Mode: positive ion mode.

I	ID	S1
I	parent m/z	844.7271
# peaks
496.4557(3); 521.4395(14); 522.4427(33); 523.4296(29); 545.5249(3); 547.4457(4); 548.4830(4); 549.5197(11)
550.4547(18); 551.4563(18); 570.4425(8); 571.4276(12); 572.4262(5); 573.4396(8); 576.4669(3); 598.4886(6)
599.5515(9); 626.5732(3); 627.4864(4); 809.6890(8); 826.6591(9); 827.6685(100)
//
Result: Best ion formula, uncertain: C53H96NO6+. The selected precursor is its M+2 isotope peak. Retention time: 1581 s.

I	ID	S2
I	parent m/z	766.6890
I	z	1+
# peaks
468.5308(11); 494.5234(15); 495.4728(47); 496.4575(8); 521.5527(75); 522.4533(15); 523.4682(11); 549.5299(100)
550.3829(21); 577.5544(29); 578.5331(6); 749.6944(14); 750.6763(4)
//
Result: Best ion formula, uncertain: C47H92NO6+. Retention time: 1584 s.

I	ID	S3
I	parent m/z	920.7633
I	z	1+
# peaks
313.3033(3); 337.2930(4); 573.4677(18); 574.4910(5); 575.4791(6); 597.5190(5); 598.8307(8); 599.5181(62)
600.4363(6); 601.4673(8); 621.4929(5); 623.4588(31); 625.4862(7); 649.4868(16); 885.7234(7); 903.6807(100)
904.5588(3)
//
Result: Best ion formula, uncertain: C59H102NO6+. This scan alone may not settle the call. Retention time: 1590 s.

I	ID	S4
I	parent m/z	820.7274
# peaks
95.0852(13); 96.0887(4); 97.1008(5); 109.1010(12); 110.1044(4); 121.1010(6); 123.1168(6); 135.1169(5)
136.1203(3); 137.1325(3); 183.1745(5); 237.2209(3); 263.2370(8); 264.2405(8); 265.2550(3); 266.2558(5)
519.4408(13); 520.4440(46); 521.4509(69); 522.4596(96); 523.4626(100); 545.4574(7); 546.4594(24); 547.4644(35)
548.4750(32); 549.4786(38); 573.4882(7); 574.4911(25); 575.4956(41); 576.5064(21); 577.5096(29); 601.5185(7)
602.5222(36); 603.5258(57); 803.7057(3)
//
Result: Best ion formula, uncertain: C51H96NO6+. The selected precursor is its M+2 isotope peak. Retention time: 1590 s.

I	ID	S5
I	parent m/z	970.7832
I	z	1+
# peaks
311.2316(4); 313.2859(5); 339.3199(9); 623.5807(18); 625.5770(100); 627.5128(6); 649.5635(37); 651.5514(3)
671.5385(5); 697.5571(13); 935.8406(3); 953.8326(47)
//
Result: Best ion formula, uncertain: C63H104NO6+. This scan alone may not settle the call. Retention time: 1600 s.

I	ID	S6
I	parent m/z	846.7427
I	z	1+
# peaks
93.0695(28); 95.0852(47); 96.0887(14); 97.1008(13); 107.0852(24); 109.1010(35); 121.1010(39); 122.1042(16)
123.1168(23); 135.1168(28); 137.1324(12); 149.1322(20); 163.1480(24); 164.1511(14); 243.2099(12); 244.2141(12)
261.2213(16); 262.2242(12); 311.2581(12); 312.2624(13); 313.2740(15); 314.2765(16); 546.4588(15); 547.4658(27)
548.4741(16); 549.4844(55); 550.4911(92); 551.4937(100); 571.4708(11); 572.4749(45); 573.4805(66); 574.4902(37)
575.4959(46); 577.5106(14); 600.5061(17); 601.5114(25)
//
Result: Best ion formula, uncertain: C53H98NO6+. The selected precursor is its M+2 isotope peak. Retention time: 1607 s.

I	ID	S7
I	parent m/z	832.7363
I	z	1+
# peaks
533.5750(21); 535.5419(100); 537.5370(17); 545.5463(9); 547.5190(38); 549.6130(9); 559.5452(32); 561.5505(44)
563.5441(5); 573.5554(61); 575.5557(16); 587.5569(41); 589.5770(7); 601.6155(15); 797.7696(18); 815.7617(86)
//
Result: Best ion formula, uncertain: C52H98NO6+. Retention time: 1609 s.

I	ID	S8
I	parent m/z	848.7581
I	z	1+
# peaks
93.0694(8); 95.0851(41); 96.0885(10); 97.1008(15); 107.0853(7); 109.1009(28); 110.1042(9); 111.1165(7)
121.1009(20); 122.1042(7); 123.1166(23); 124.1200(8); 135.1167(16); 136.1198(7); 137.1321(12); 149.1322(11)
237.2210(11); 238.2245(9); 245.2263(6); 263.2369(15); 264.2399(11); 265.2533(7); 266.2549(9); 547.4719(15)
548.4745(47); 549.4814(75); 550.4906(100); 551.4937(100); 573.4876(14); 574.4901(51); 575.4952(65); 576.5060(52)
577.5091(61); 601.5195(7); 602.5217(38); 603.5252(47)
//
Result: Ion formula C53H100NO6+; adduct and structure open. The selected precursor is its M+2 isotope peak. Retention time: 1623 s.

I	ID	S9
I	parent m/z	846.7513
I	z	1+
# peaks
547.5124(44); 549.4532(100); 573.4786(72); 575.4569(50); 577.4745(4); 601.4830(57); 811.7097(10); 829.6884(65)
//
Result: Best ion formula, uncertain: C53H100NO6+. Retention time: 1624 s.

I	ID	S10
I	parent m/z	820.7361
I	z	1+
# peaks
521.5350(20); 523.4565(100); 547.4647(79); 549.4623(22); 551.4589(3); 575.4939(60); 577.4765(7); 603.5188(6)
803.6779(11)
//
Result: Best ion formula, uncertain: C51H98NO6+. This scan alone may not settle the call. Retention time: 1627 s.

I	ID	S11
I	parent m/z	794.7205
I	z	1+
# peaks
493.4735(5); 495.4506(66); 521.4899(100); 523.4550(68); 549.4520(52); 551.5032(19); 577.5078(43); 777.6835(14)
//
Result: Best ion formula, uncertain: C49H96NO6+. Retention time: 1627 s.

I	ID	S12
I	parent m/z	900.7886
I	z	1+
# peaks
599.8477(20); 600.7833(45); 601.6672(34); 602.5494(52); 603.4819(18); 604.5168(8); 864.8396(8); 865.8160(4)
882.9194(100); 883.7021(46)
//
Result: Best ion formula, uncertain: C57H104NO6+. The selected precursor is its M+2 isotope peak. Retention time: 1629 s.

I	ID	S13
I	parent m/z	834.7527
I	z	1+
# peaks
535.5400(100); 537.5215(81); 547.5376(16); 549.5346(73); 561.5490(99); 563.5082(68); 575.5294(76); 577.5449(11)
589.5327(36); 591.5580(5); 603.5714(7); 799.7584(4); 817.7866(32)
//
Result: Best ion formula, uncertain: C52H100NO6+. Retention time: 1636 s.

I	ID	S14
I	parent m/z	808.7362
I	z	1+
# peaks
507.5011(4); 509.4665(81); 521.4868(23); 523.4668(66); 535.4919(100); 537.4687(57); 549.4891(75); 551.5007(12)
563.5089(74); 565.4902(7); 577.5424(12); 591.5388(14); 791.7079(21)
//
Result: Ion formula C50H98NO6+; adduct and structure open. Retention time: 1639 s.

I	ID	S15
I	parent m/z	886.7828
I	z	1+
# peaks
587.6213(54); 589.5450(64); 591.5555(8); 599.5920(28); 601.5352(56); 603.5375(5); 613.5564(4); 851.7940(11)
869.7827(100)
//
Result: Ion formula C56H104NO6+; adduct and structure open. This scan alone may not settle the call. Retention time: 1641 s.

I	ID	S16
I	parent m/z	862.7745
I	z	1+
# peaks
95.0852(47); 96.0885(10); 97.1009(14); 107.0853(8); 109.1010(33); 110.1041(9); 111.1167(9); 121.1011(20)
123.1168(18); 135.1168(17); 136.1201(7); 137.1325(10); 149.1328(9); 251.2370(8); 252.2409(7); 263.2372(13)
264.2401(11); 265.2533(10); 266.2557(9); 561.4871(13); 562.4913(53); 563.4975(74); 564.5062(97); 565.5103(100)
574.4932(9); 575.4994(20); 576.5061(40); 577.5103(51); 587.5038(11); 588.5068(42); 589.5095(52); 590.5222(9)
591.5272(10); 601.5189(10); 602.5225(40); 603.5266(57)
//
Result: Best ion formula, uncertain: C54H102NO6+. The selected precursor is its M+2 isotope peak. Retention time: 1641 s.

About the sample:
Source: Homo sapiens
Study design: Plasma lipidomics of two patient cohorts sampled before and one hour after an intervention: exercise treadmill testing or a planned myocardial infarction. Each patient serves as their own control.
Sample: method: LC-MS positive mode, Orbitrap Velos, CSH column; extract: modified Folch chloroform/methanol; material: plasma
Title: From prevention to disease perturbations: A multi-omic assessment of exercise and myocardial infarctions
